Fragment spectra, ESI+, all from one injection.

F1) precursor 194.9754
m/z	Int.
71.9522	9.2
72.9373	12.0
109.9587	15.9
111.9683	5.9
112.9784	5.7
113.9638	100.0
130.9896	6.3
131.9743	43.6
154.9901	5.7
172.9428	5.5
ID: Likely inorganic or metal-containing ion. tR 0.4 min.

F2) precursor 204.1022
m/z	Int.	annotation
84.9598	4.3
139.9823	12.3
176.1071	29.9	C11H14NO+ loss of CO
188.0288	3.1
204.1021	100.0	C12H14NO2+ precursor
ID: Best ion formula, uncertain: C12H14NO2+. tR 1.7 min.

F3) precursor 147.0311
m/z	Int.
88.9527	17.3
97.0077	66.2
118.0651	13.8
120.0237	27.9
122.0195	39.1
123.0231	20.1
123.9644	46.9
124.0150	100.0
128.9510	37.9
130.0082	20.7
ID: Unassigned. tR 3.2 min.

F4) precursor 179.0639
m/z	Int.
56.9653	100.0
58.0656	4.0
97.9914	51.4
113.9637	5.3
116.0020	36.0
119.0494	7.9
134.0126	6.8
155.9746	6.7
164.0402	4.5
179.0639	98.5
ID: Best ion formula, uncertain: C9H11N2S+. This spectrum alone may not be enough to confirm it. Some main peaks are unassigned, so the spectrum may be mixed. tR 4.0 min.

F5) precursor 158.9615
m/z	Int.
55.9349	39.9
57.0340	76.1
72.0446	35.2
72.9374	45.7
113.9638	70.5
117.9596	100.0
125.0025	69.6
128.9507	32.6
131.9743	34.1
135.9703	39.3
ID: Likely inorganic or metal-containing ion. tR 4.1 min.

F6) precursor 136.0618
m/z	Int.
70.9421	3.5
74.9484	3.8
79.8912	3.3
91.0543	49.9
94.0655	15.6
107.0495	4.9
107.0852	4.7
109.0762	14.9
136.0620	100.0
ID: Low-mass fragments fit 107.0495 C7H7O+, 94.0655 C6H8N+, 91.0543 C7H7+. Often a marker: 91.0543 (benzyl or tropylium); isomers are possible. tR 4.2 min.

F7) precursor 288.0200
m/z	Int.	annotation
68.0498	10.1	C4H6N+
92.0495	6.3	C6H6N+
108.0444	49.7	C6H6NO+
109.0478	8.4
110.0600	2.9
132.0137	5.0
156.0114	100.0	C6H6NO2S+
157.0150	20.1
158.0068	19.5
288.0202	5.1	C10H11ClN3O3S+ precursor
ID: [M+H]+ of C10H10ClN3O3S; best candidate, uncertain: Cc1onc(NS(=O)(=O)c2ccc(N)cc2)c1Cl. tR 4.2 min.
Candidates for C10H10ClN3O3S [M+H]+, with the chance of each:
  Cc1onc(NS(=O)(=O)c2ccc(N)cc2)c1Cl, p=0.67
  something else, p=0.33

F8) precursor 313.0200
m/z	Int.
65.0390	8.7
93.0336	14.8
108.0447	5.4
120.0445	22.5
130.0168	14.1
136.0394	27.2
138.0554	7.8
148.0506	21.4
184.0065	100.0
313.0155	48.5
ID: Low-mass fragments fit 108.0447 C6H6NO+, 93.0336 C6H5O+, 65.0390 C5H5+. tR 4.2 min.

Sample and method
Instrument: Q Exactive
Preparation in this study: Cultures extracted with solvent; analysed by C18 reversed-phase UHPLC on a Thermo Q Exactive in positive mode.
Method: C18 RP-UHPLC positive, Q Exactive
Run type: standard
Data set: cheese cultures - Jan 2018
Accession: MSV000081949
